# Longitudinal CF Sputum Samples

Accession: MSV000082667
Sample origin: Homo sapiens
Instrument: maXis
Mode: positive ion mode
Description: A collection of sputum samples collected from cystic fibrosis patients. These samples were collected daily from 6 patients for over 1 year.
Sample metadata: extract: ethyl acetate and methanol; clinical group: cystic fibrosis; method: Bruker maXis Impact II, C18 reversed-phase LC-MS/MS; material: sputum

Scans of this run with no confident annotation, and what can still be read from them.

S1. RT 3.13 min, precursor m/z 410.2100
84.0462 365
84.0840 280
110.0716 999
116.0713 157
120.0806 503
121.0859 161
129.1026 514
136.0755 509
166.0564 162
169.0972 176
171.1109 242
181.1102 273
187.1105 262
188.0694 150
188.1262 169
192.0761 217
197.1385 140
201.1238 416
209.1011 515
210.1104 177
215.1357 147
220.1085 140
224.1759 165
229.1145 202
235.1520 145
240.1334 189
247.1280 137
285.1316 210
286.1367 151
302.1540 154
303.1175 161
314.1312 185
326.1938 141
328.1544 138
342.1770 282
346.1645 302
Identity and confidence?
Fragments with one fitting formula: 169.0972 C8H13N2O2+, 136.0755 C8H10NO+, 129.1026 C6H13N2O+, 120.0806 C8H10N+. Possible markers: 136.0755 (tyrosine immonium), 120.0806 (phenylalanine immonium).

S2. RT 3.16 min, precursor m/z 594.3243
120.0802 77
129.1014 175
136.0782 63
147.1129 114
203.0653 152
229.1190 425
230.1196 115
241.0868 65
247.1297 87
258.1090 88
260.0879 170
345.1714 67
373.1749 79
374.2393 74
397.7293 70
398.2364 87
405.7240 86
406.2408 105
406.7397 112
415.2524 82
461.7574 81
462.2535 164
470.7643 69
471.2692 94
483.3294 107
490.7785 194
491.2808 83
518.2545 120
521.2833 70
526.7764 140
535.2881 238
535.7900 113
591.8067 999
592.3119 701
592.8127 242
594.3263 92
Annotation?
Fragments with one fitting formula: 147.1129 C6H15N2O2+, 120.0802 C8H10N+.

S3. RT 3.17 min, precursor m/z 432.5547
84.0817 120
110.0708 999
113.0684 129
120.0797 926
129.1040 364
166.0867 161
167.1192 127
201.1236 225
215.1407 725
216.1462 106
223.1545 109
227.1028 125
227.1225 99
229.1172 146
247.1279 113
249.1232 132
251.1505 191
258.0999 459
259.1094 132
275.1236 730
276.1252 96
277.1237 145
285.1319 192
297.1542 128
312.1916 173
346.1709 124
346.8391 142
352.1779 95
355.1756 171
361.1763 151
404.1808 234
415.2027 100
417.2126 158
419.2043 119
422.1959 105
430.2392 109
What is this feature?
Fragments with one fitting formula: 166.0867 C9H12NO2+, 110.0708 C5H8N3+. Possible markers: 110.0708 (histidine immonium).
